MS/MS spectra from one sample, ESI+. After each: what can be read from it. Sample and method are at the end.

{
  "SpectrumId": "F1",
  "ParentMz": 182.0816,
  "peakList": [[91.057,100,"C7H7+ benzyl/tropylium"],[95.052,51,"C6H7O+ (*c1ccc(O)cc1)"],[96.047,20,"C5H6NO+ (loss of C4H6O2)"],[97.970,27],[107.051,25,"C7H7O+ hydroxybenzyl"],[109.053,10],[109.077,30],[110.073,15],[113.965,19],[119.051,48,"C8H7O+ (loss of CH5NO2)"],[123.046,48,"C7H7O2+ (loss of C2H5NO)"],[134.072,35],[136.051,18],[136.078,63,"C8H10NO+ tyrosine immonium"],[137.049,16],[137.081,9],[138.067,21],[147.048,17]]
}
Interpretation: [M+H]+ of C9H11NO3, probably Tyrosine, NC(Cc1ccc(O)cc1)C(=O)O. Likely class: Carboxylic acids and derivatives. Eluted at 16 s.
Structure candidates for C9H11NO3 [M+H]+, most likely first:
- Tyrosine, NC(Cc1ccc(O)cc1)C(=O)O 0.84
- none of these 0.16

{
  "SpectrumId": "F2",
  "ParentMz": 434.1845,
  "peakList": [[112.041,9,"C5H6NO2+"],[127.088,16,"C6H11N2O+"],[151.086,6],[159.060,7,"C6H11N2OS+"],[169.099,50,"C8H13N2O2+"],[183.113,8],[201.070,39],[215.085,8],[218.098,7],[235.058,6],[240.172,8,"C12H22N3O2+"],[257.199,10],[272.145,8],[306.135,8,"C12H24N3O2S2+"],[323.160,13],[392.178,19,"C15H30N5O3S2+ (loss of C2H2O)"],[416.181,8,"C17H30N5O3S2+ (loss of H2O)"],[434.189,100,"C17H32N5O4S2+ (precursor)"]]
}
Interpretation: Tentative composition C17H32N5O4S2+. This scan alone may not settle the call. Eluted at 24 s.

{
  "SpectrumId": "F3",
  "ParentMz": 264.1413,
  "peakList": [[86.097,8,"C5H12N+"],[87.033,12],[98.098,10,"C6H12N+"],[110.072,15],[122.072,9],[126.057,8,"C6H8NO2+"],[128.108,11,"C7H14NO+"],[130.087,9,"C6H12NO2+"],[131.059,30],[135.093,10],[136.077,8,"C8H10NO+"],[152.058,12,"C4H10NO5+"],[182.120,29,"C10H16NO2+ (loss of CH6O4)"],[200.130,100,"C10H18NO3+ (loss of CH2O2 + H2O)"],[201.130,11],[228.125,20,"C11H18NO4+ (loss of 2 H2O)"],[235.144,9],[246.136,16,"C11H20NO5+ (loss of H2O)"]]
}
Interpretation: Tentative composition C11H22NO6+. This scan alone may not settle the call. Eluted at 24 s.
Structure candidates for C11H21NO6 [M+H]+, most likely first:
- CC(C)CC(NCC(=O)C(O)C(O)CO)C(=O)O 0.12
- CC(C)CC(NCC1(O)OCC(O)C1O)C(=O)O (in silico) 0.10
- none of these 0.78

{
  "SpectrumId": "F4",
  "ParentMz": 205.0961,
  "peakList": [[91.056,8,"C7H7+"],[115.057,15,"C9H7+ (loss of C2H6N2O2)"],[116.062,6],[117.068,15,"C4H9N2O2+ (loss of C7H4)"],[118.066,99,"C8H8N+ (*c1c[nH]c2ccccc12)"],[119.069,6],[128.053,5,"C9H6N+ (loss of C2H7NO2)"],[130.065,11,"C9H8N+ indolylmethyl (quinolinium)"],[132.082,16,"C9H10N+ (*Cc1c[nH]c2ccccc12)"],[142.065,17,"C10H8N+ (loss of CH5NO2)"],[143.075,33],[144.082,55,"C10H10N+ (loss of CH3NO2)"],[145.084,6],[146.062,100,"C9H8NO+ (loss of C2H5NO)"],[147.065,11],[155.061,5,"C10H7N2+ (loss of CH6O2)"],[170.062,17,"C11H8NO+ (loss of H2O + NH3)"],[188.077,9]]
}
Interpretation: [M+H]+ of C11H12N2O2, probably Tryptophan, NC(Cc1c[nH]c2ccccc12)C(=O)O. Likely class: Indoles and derivatives. Eluted at 53 s.
Structure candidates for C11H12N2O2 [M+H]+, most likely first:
- Tryptophan, NC(Cc1c[nH]c2ccccc12)C(=O)O 0.71
- none of these 0.29

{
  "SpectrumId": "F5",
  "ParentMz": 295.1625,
  "peakList": [[83.051,2],[95.062,10,"C5H7N2+"],[101.061,7,"C5H9O2+"],[121.080,5],[133.077,22,"C8H9N2+"],[134.080,3],[149.111,2],[158.928,4],[177.103,8,"C10H13N2O+"],[195.114,100,"C10H15N2O2+"],[196.118,15],[232.939,2],[295.166,99,"C15H23N2O4+ (precursor)"]]
}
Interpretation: C15H23N2O4+; most likely C15H22N2O4 as [M+H]+. No structure assigned. Eluted at 138 s.

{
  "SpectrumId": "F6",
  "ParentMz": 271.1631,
  "peakList": [[82.070,4],[86.978,4],[94.069,9],[98.099,10,"C6H12N+"],[103.056,3,"C8H7+"],[108.082,7,"C7H10N+"],[126.091,7],[131.003,6],[136.077,18,"C8H10NO+"],[144.103,8,"C7H14NO2+"],[152.073,3,"C8H10NO2+"],[154.088,11,"C8H12NO2+"],[161.134,3,"C12H17+"],[171.113,7,"C8H15N2O2+"],[213.142,3],[229.141,3],[253.154,4],[271.167,100,"C13H23N2O4+ (precursor)"]]
}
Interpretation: C13H23N2O4+; most likely C13H22N2O4 as [M+H]+. No structure assigned. Eluted at 140 s.
Structure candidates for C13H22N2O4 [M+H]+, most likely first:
- O=C(O)CCCCN=CCC=NCCCCC(=O)O (in silico) 0.10
- none of these 0.90

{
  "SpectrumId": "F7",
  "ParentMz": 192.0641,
  "peakList": [[97.011,4],[102.049,4],[107.051,15,"C7H7O+ (loss of C3H3NO2)"],[117.059,4],[118.064,5],[128.051,62,"C9H6N+ (loss of CH2O2 + H2O)"],[129.054,11],[135.045,8,"C8H7O2+ (loss of C2H3NO)"],[146.061,100,"C9H8NO+ (loss of CH2O2)"],[147.065,9]]
}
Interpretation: [M+H]+ of C10H9NO3, probably (2-oxo-2,3-dihydro-1H-indol-3-yl)acetic acid, O=C(O)CC1C(O)=Nc2ccccc21. Likely class: Indoles and derivatives. Eluted at 152 s.
Structure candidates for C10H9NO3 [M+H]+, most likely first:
- (2-oxo-2,3-dihydro-1H-indol-3-yl)acetic acid, O=C(O)CC1C(O)=Nc2ccccc21 0.86
- none of these 0.14

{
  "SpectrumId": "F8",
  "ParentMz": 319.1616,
  "peakList": [[84.082,3,"C5H10N+"],[93.071,2],[101.059,3],[110.074,3],[119.063,10,"C7H7N2+"],[124.087,3],[136.077,3,"C8H10NO+"],[146.059,3],[149.074,2],[160.927,2],[174.103,2],[183.112,3],[219.114,68,"C12H15N2O2+"],[220.117,7],[248.028,3],[319.166,100,"C17H23N2O4+ (precursor)"]]
}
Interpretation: Tentative composition C17H23N2O4+. This scan alone may not settle the call. Eluted at 152 s.

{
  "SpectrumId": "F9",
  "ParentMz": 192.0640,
  "peakList": [[91.055,4],[117.060,3],[118.066,9,"C8H8N+ (loss of C2H2O3)"],[128.051,75,"C9H6N+ (loss of CH2O2 + H2O)"],[129.051,5],[132.046,27,"C8H6NO+ (*C1C(O)=Nc2ccccc21)"],[135.043,2],[146.062,100,"C9H8NO+ (loss of CH2O2)"],[147.063,8]]
}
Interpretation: [M+H]+ of C10H9NO3, probably (2-oxo-2,3-dihydro-1H-indol-3-yl)acetic acid, O=C(O)CC1C(O)=Nc2ccccc21. Eluted at 158 s.
Structure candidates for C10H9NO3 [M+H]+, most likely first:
- (2-oxo-2,3-dihydro-1H-indol-3-yl)acetic acid, O=C(O)CC1C(O)=Nc2ccccc21 0.88
- none of these 0.12

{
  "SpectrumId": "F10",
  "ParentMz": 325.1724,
  "peakList": [[83.049,2,"C5H7O+"],[84.084,3],[120.081,3,"C8H10N+"],[124.065,4],[125.073,5,"C6H9N2O+"],[126.056,8,"C6H8NO2+"],[134.098,2,"C9H12N+"],[162.093,2,"C10H12NO+"],[163.090,2],[189.103,3,"C11H13N2O+"],[207.113,23,"C11H15N2O2+"],[208.117,4],[225.125,29,"C11H17N2O3+"],[226.129,4],[307.124,2],[307.164,8],[309.204,2],[325.177,100,"C16H25N2O5+ (precursor)"]]
}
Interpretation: Tentative composition C16H25N2O5+. This scan alone may not settle the call. Eluted at 165 s.

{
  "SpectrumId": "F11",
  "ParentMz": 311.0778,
  "peakList": [[92.051,25,"C6H6N+ (*c1ccc(N)cc1)"],[93.057,2],[108.046,40,"C6H6NO+"],[109.049,3],[125.060,3],[127.052,3],[141.055,4],[154.063,10,"C6H8N3O2+ (*Nc1cc(OC)nc(OC)n1)"],[155.070,7],[156.013,37,"C6H6NO2S+ (*S(=O)(=O)c1ccc(N)cc1)"],[156.078,100,"C6H10N3O2+ (*Nc1cc(OC)nc(OC)n1)"],[157.016,2],[157.081,6],[173.060,9],[218.024,8],[230.081,5],[245.105,11,"C12H13N4O2+ (loss of H2O2S)"],[311.082,15,"C12H15N4O4S+ (precursor)"]]
}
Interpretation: [M+H]+ of C12H14N4O4S, probably Sulfadimethoxine, COc1cc(NS(=O)(=O)c2ccc(N)cc2)nc(OC)n1. Eluted at 233 s.
Structure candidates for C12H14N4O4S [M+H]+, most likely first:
- Sulfadimethoxine, COc1cc(NS(=O)(=O)c2ccc(N)cc2)nc(OC)n1 0.79
- sulphamoprine, COc1cc(OC)nc(NS(=O)(=O)c2ccc(N)cc2)n1 0.09
- Sulfadoxine, COc1ncnc(NS(=O)(=O)c2ccc(N)cc2)c1OC 0.05
- none of these 0.07

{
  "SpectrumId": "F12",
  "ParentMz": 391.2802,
  "peakList": [[105.072,14,"C8H9+"],[121.103,15,"C9H13+"],[131.088,13,"C10H11+"],[133.103,23,"C10H13+"],[135.118,24,"C10H15+"],[145.104,19,"C11H13+"],[147.118,21,"C11H15+"],[149.134,16,"C11H17+"],[159.119,46,"C12H15+"],[161.134,26,"C12H17+"],[173.133,19,"C13H17+"],[177.129,14,"C12H17O+"],[185.133,13,"C14H17+"],[199.149,18,"C15H19+"],[213.166,17,"C16H21+"],[337.252,25,"C24H33O+ (loss of 3 H2O)"],[355.264,100,"C24H35O2+ (loss of 2 H2O)"],[356.267,20]]
}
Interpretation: Tentative composition C24H39O4+. This scan alone may not settle the call. Eluted at 289 s.
Structure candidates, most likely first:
- CC(CCC(=O)O)C1CCC2C3CC(=O)C4CC(O)CCC4(C)C3CCC12C as [M+H]+ 0.13
- 3beta,7beta-Dihydroxychol-5-en-24-oic Acid, CC(CCC(=O)O)C1CCC2C3C(O)C=C4CC(O)CCC4(C)C3CCC12C as [M+H]+ 0.05
- Muricholic acid, CC(CCC(=O)O)C1CCC2C3C(O)C(O)C4CC(O)CCC4(C)C3CCC12C as [M+H-H2O]+ 0.03
- 12alpha-hydroxy-3-oxo-5beta-cholan-24-oate, CC(CCC(=O)O)C1CCC2C3CCC4CC(=O)CCC4(C)C3CC(O)C12C as [M+H]+ 0.03
- none of these 0.76

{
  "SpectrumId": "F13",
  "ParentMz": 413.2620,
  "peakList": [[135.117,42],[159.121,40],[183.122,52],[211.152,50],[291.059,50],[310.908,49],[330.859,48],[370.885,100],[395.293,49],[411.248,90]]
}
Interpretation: Tentative composition C24H38NaO4+. This scan alone may not settle the call. Eluted at 329 s.

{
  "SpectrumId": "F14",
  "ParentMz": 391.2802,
  "peakList": [[107.087,10,"C8H11+"],[133.103,13,"C10H13+"],[145.103,64,"C11H13+"],[147.118,18,"C11H15+"],[149.134,26,"C11H17+"],[159.118,16,"C12H15+"],[161.134,14,"C12H17+"],[199.150,27,"C15H19+"],[201.166,19,"C15H21+"],[213.165,22,"C16H21+"],[215.181,21,"C16H23+"],[227.182,12,"C17H23+"],[309.259,100,"C23H33+ (loss of CH6O4)"],[310.262,22],[319.243,11,"C24H31+ (loss of H8O4)"],[337.254,24,"C24H33O+ (loss of 3 H2O)"],[355.265,55,"C24H35O2+ (loss of 2 H2O)"],[356.268,13]]
}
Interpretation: Tentatively 12-Ketolithocholic acid, CC(CCC(=O)O)C1CCC2C3CCC4CC(O)CCC4(C)C3CC(=O)C12C (C24H38O4, [M+H]+). Likely class: Steroids and steroid derivatives. Eluted at 340 s.
Structure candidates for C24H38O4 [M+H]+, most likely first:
- 12-Ketolithocholic acid, CC(CCC(=O)O)C1CCC2C3CCC4CC(O)CCC4(C)C3CC(=O)C12C 0.56
- CC(CC(O)C(=O)O)C1CCC2C3CCC4CCCCC4(C)C3CC(=O)C12C 0.05
- 7beta-Hydroxy-12-oxo-5beta-cholan-24-oic Acid, CC(CCC(=O)O)C1CCC2C3C(O)CC4CCCCC4(C)C3CC(=O)C12C 0.04
- none of these 0.35

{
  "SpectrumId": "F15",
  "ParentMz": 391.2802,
  "peakList": [[107.087,16,"C8H11+"],[145.102,84,"C11H13+"],[147.119,93,"C11H15+"],[149.134,22,"C11H17+"],[159.117,19,"C12H15+"],[161.135,23,"C12H17+"],[173.135,16,"C13H17+"],[197.134,18,"C15H17+"],[199.150,35,"C15H19+"],[213.166,31,"C16H21+"],[215.182,18,"C16H23+"],[307.246,22,"C23H31+ (loss of CH8O4)"],[309.259,100,"C23H33+ (loss of CH6O4)"],[325.254,74,"C23H33O+ (loss of CH6O3)"],[326.254,18],[335.237,18],[337.253,18,"C24H33O+ (loss of 3 H2O)"],[355.263,48,"C24H35O2+ (loss of 2 H2O)"]]
}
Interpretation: Tentatively 12-Ketolithocholic acid, CC(CCC(=O)O)C1CCC2C3CCC4CC(O)CCC4(C)C3CC(=O)C12C (C24H38O4, [M+H]+). Likely class: Steroids and steroid derivatives. Eluted at 343 s.
Structure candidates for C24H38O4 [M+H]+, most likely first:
- 12-Ketolithocholic acid, CC(CCC(=O)O)C1CCC2C3CCC4CC(O)CCC4(C)C3CC(=O)C12C 0.51
- 7beta-Hydroxy-12-oxo-5beta-cholan-24-oic Acid, CC(CCC(=O)O)C1CCC2C3C(O)CC4CCCCC4(C)C3CC(=O)C12C 0.04
- none of these 0.45

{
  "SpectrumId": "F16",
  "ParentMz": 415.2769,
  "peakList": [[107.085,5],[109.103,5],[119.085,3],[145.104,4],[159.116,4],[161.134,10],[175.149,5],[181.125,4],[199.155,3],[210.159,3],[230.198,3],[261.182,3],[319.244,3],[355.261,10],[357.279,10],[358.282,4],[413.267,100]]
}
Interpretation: The ion is C24H40NaO4+. Eluted at 360 s.

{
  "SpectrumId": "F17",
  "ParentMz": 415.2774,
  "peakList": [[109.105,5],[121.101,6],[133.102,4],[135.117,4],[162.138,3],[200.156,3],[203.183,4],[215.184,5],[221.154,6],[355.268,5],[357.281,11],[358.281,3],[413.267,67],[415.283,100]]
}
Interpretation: The ion is C24H40NaO4+. This scan alone may not settle the call. Eluted at 361 s.

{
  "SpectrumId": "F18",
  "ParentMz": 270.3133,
  "peakList": [[102.132,3],[184.208,9,"C12H26N+ (loss of C6H14)"],[186.223,100,"C12H28N+ (loss of C6H12)"],[187.226,13],[207.899,2],[208.933,2]]
}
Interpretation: Tentative composition C18H40N+. Eluted at 368 s.

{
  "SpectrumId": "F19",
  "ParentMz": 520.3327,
  "peakList": [[86.099,8],[104.110,17],[184.075,100,"C5H15NO4P+"],[185.079,4],[187.147,3],[479.314,9,"C24H48O7P+ (loss of C2H3N)"],[481.328,7,"C24H50O7P+ (loss of C2HN)"],[502.323,6],[520.333,14]]
}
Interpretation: A weak lead: LPC 18:2, C26H50NO7P, [M+H]+. Eluted at 378 s.

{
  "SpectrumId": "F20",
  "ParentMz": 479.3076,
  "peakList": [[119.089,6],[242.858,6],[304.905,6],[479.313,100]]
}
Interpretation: The ion is C29H44NaO4+. Another ion of the same compound would help confirm this. Eluted at 381 s.

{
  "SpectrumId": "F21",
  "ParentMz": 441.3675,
  "peakList": [[95.087,70,"C7H11+"],[107.087,58,"C8H11+"],[109.103,50,"C8H13+"],[119.087,45,"C9H11+"],[121.103,63,"C9H13+"],[133.102,64,"C10H13+"],[135.118,67,"C10H15+"],[147.118,47,"C11H15+"],[149.134,52,"C11H17+"],[161.134,81,"C12H17+"],[163.149,100,"C12H19+"],[175.150,73,"C13H19+"],[189.165,52,"C14H21+"],[201.166,40,"C15H21+"],[203.181,84,"C15H23+"],[215.180,64,"C16H23+"],[229.197,62,"C17H25+"],[423.364,57,"C30H47O+ (loss of H2O)"]]
}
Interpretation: [M+H]+ of C30H48O2, probably Soyaspongenol C, CC1(C)C=CC2(C)CCC3(C)C(=CCC4C5(C)CCC(O)C(C)(CO)C5CCC43C)C2C1. Likely class: Prenol lipids. Eluted at 436 s.
Structure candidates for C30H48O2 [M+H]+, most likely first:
- Soyaspongenol C, CC1(C)C=CC2(C)CCC3(C)C(=CCC4C5(C)CCC(O)C(C)(CO)C5CCC43C)C2C1 0.78
- allobetulone, CC1(C)CCC23CCC4(C)C(CCC5C6(C)CCC(=O)C(C)(C)C6CCC54C)C2C1OC3 0.05
- betulone, C=C(C)C1CCC2(CO)CCC3(C)C(CCC4C5(C)CCC(=O)C(C)(C)C5CCC43C)C12 0.04
- none of these 0.13

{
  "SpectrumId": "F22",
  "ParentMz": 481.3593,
  "peakList": [[95.089,9],[107.087,9,"C8H11+"],[109.103,5,"C8H13+"],[133.105,7],[135.117,8],[151.150,6,"C11H19+"],[163.150,11,"C12H19+"],[189.164,9],[193.160,6],[201.169,6],[203.181,10],[215.181,8],[221.195,6,"C15H25O+"],[229.199,11,"C17H25+"],[247.206,12],[423.365,27],[441.373,7],[481.365,100,"C30H50NaO3+ (precursor)"]]
}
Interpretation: C30H50NaO3+; most likely C30H50O3 as [M+Na]+. No structure assigned. Eluted at 439 s.

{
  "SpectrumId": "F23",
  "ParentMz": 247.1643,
  "peakList": [[100.975,7],[107.062,7,"C6H7N2+"],[116.969,6],[124.089,100,"C6H10N3+"],[125.088,6],[148.089,29,"C8H10N3+ (loss of C4H9N3)"],[165.116,11,"C8H13N4+ (loss of C4H6N2)"],[212.146,3],[223.150,3]]
}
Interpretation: Tentative composition C12H19N6+. Eluted at 494 s.

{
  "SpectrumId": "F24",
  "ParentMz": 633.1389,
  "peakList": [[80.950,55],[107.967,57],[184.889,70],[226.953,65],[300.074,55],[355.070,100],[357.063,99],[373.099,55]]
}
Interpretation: Tentative composition C27H30NaO16+. This scan alone may not settle the call. Eluted at 539 s.

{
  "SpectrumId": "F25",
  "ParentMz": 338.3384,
  "peakList": [[69.072,45,"C5H9+"],[83.087,93,"C6H11+"],[93.071,50,"C7H9+"],[95.087,70,"C7H11+"],[97.067,51,"C6H9O+"],[97.103,100,"C7H13+"],[100.077,59,"C5H10NO+"],[107.087,66,"C8H11+"],[109.103,48,"C8H13+"],[111.082,50,"C7H11O+"],[111.118,43,"C8H15+"],[114.093,47,"C6H12NO+"],[121.103,65,"C9H13+"],[128.108,37,"C7H14NO+"],[135.118,92,"C10H15+"],[149.134,59,"C11H17+"],[303.307,37,"C22H39+ (loss of H2O + NH3)"],[338.343,67,"C22H44NO+ (precursor)"]]
}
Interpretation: C22H44NO+; most likely C22H43NO as [M+H]+. No structure assigned. Likely class: Fatty Acyls. Eluted at 552 s.

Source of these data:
Species: Mus musculus
Mass spectrometer: maXis
This injection: time: day 9 of C21; genotype: TH-Cre; treatment: control virus (no DREADD) with C21; material: feces
Repository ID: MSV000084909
